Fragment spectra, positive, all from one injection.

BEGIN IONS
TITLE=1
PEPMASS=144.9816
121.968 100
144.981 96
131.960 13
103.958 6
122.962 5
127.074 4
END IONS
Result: Reads as inorganic or metal-containing ion. Retention 7.5 min.

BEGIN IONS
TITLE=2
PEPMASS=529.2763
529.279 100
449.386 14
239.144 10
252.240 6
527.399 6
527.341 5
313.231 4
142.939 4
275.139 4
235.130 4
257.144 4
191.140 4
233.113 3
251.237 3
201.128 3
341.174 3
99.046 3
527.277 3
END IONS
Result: Fragments: 275.139 C18H20NaO+, 239.144 C17H19O+. Ion formula probably C28H42NaO8+. Retention 7.6 min.

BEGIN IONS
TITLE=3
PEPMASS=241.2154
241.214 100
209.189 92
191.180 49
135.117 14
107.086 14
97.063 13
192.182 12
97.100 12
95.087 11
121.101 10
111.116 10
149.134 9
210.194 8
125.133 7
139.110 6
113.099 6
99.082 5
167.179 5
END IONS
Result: Neutral losses: CH4O to 209.189. Assigned ions: 209.189 C14H25O+, 191.180 C14H23+, 121.101 C9H13+, 107.086 C8H11+, 97.100 C7H13+, 95.087 C7H11+. Tentatively the lipid FA 14:1 methyl ester (C15H28O2, [M+H]+). Retention 7.6 min.

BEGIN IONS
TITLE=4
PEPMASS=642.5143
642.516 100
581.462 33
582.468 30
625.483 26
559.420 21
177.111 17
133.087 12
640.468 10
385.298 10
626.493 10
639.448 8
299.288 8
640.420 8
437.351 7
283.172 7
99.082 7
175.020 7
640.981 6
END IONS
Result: The ion is C33H72NO10+. This scan alone may not settle the call. Retention 7.7 min.

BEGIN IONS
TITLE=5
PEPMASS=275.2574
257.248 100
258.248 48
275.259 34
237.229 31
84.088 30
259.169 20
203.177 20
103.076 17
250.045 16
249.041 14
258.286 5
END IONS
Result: Neutral losses: H2O to 257.248. Ion formula probably C16H35O3+. Retention 7.7 min.

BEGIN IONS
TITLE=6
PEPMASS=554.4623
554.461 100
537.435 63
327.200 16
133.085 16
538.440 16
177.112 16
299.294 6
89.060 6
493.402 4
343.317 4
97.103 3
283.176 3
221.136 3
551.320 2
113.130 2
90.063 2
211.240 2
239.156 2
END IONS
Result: Neutral losses: NH3 to 537.435. Peaks explained: 537.435 C29H61O8+, 327.200 C14H31O8+, 299.294 C19H39O2+, 283.176 C12H27O7+. Tentatively CCCCCCCCCCCCCCCOCCOCCOCCOCCOCCOCCOCCO or a related isomer (C29H60O8, [M+NH4]+). Class: Organooxygen compounds. Retention 7.7 min.
Chance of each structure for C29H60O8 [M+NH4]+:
- CCCCCCCCCCCCCCCOCCOCCOCCOCCOCCOCCOCCO (0.65)
- something else (0.35)

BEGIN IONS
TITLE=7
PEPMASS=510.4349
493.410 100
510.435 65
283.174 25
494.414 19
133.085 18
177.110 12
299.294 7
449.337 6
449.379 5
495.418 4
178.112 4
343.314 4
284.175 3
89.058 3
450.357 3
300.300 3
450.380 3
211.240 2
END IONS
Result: Neutral losses: NH3 to 493.410. Tentatively CCCCCCCCCCCCCCCOCCOCCOCCOCCOCCOCCO or a related isomer (C27H56O7, [M+NH4]+). Class: Organooxygen compounds. Retention 7.7 min.
Chance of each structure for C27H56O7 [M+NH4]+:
- CCCCCCCCCCCCCCCOCCOCCOCCOCCOCCOCCO (0.61)
- something else (0.39)

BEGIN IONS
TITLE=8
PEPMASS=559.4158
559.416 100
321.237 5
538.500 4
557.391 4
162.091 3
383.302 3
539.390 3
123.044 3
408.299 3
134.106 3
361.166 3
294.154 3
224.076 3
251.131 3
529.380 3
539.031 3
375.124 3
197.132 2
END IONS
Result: The ion is C29H60NaO8+. Another ion of the same compound would help confirm this. Retention 7.7 min.

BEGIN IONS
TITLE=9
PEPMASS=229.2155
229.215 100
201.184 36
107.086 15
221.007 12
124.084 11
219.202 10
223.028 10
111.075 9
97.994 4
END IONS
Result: Neutral losses: C2H4 to 201.184. Fragments: 201.184 C12H25O2+, 107.086 C8H11+. Likely formula C14H28O2 ([M+H]+, ion C14H29O2+). Retention 7.7 min.

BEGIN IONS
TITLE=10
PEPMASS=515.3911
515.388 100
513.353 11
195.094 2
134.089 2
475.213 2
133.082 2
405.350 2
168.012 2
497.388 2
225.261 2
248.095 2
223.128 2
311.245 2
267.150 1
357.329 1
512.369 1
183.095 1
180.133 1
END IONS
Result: Ion formula probably C27H56NaO7+. Another ion of the same compound would help confirm this. Retention 7.8 min.

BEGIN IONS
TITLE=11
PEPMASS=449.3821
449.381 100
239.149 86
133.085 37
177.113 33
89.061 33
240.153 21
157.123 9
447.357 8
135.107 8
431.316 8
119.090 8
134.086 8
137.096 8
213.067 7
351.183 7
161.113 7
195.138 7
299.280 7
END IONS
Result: Likely formula C25H52O6 ([M+H]+, ion C25H53O6+). This scan alone may not settle the call. Retention 7.8 min.
Chance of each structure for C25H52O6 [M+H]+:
- CCCCCCCCCCCCCCCOCCOCCOCCOCCOCCO (0.31)
- CCCCCCCCOCCOCCOCCOCCOCCOCCCCCCC (0.09)
- CCCCCCCCCCOCCOCCOCCOCCOCCOCCCCC (0.06)
- CCCCCCCCCCOCCOCCOCCOCCOCCOCC(C)CC (0.04)
- something else (0.50)

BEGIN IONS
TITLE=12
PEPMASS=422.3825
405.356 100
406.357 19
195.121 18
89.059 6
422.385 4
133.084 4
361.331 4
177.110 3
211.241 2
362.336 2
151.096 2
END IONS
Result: Neutral losses: NH3 to 405.356. Peaks explained: 405.356 C23H49O5+, 195.121 C8H19O5+. Tentatively 2-[2-[2-(2-pentadecoxyethoxy)ethoxy]ethoxy]ethanol, CCCCCCCCCCCCCCCOCCOCCOCCOCCO or a related isomer (C23H48O5, [M+NH4]+). Class: Organooxygen compounds. Retention 7.8 min.
Chance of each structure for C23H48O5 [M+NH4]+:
- 2-[2-[2-(2-pentadecoxyethoxy)ethoxy]ethoxy]ethanol, CCCCCCCCCCCCCCCOCCOCCOCCOCCO (0.64)
- something else (0.36)

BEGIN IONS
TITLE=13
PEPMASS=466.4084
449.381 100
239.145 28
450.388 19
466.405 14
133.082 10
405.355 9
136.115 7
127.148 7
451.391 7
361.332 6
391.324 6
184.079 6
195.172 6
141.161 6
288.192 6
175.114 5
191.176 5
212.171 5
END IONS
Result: Neutral losses: NH3 to 449.381. Ion formula probably C25H56NO6+. Another ion of the same compound would help confirm this. Retention 7.8 min.

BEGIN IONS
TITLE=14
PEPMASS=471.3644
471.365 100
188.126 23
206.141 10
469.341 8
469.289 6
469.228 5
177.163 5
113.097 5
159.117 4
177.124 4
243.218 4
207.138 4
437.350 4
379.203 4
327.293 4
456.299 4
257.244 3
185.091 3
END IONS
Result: Ion formula probably C27H51O6+. This scan alone may not settle the call. Retention 7.8 min.

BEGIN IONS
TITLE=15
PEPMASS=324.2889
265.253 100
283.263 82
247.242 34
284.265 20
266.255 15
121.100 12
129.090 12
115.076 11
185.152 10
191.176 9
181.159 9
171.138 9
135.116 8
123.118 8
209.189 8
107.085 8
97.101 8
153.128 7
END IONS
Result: Peaks explained: 283.263 C18H35O2+, 265.253 C18H33O+, 247.242 C18H31+. Ion formula probably C20H38NO2+. Retention 7.8 min.

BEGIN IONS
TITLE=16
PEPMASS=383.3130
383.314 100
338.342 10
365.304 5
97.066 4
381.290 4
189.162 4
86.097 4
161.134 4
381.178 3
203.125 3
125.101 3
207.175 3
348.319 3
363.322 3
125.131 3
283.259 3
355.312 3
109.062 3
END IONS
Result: Neutral losses: H2O to 365.304. Small ions: 125.131 C9H17+, 97.066 C6H9O+, 86.097 C5H12N+. Often a marker: 86.097 (leucine or isoleucine immonium); isomers are possible. Retention 7.8 min.

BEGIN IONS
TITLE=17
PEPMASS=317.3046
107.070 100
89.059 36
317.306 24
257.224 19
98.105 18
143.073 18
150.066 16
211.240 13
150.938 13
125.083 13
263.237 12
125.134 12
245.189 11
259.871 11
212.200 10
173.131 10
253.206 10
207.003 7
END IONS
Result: Fragment formulas: 211.240 C15H31+, 107.070 C4H11O3+. Ion formula probably C19H41O3+. Retention 7.8 min.

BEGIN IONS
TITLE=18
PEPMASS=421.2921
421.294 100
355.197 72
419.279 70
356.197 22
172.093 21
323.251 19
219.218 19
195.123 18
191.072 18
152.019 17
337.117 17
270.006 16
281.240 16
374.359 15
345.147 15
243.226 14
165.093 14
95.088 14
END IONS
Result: Ion formula probably C23H42NaO5+. Another ion of the same compound would help confirm this. Retention 7.8 min.

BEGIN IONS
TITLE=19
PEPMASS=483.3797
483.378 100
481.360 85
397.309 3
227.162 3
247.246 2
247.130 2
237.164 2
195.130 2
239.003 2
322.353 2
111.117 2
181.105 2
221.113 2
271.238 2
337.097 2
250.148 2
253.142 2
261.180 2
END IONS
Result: Ion formula probably C30H52NaO3+. This scan alone may not settle the call. Retention 7.8 min.

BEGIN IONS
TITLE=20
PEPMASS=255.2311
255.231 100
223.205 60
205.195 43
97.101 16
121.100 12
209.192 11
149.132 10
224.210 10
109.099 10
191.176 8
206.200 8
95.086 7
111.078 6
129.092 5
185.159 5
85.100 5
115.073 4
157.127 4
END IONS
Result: Neutral losses: CH4O to 223.205. The ion is C16H31O2+. This scan alone may not settle the call. Retention 7.9 min.

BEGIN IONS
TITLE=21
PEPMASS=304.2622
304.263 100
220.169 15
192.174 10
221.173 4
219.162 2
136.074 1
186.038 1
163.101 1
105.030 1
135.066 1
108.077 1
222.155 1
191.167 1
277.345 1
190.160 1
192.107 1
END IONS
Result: Assigned ions: 220.169 C14H22NO+, 192.174 C13H22N+. Likely formula C20H33NO ([M+H]+, ion C20H34NO+). Retention 7.9 min.
Chance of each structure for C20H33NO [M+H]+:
- 4-(dihexylamino)-2-methylbenzaldehyde, CCCCCCN(CCCCCC)c1ccc(C=O)c(C)c1 (0.50)
- 1-[4-(dihexylamino)phenyl]ethenol, C=C(O)c1ccc(N(CCCCCC)CCCCCC)cc1 (0.05)
- something else (0.45)

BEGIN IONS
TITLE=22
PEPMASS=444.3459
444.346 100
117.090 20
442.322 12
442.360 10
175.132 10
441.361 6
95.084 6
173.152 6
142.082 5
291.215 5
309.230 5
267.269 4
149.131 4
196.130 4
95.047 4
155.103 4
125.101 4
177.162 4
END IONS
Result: Ion formula probably C28H46NO3+. This scan alone may not settle the call. Retention 7.9 min.

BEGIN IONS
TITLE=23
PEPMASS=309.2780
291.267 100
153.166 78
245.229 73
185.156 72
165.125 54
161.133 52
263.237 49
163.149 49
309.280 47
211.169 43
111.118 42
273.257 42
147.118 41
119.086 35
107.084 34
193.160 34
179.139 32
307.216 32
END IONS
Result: Neutral losses: H2O to 291.267, 2 H2O to 273.257, C2H6O to 263.237. Peaks explained: 291.267 C20H35O+, 263.237 C18H31O+, 163.149 C12H19+, 161.133 C12H17+. The ion is C20H37O2+. Retention 8.0 min.

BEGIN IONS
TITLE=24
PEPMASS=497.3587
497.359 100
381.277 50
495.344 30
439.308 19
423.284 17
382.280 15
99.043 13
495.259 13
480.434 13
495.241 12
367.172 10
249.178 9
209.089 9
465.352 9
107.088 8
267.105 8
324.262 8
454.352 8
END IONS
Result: The ion is C30H50NaO4+. This scan alone may not settle the call. Retention 8.0 min.

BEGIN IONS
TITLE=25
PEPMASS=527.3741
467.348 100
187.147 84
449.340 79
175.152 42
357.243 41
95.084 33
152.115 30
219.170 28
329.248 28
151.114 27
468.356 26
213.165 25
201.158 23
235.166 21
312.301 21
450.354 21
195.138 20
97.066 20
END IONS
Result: Fragment formulas: 467.348 C31H47O3+, 449.340 C31H45O2+, 357.243 C23H33O3+, 187.147 C14H19+. Ion formula probably C33H51O5+. Retention 8.0 min.

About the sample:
Source: Homo sapiens
Instrument: maXis
Preparation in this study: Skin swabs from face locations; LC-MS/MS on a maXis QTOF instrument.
Treatment: no cleanser (washout, water only)
Time: end of washout, week 4
Material: facial skin swab
Study: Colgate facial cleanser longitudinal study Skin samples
Tags: Facial cleanser, skin, temporal
MassIVE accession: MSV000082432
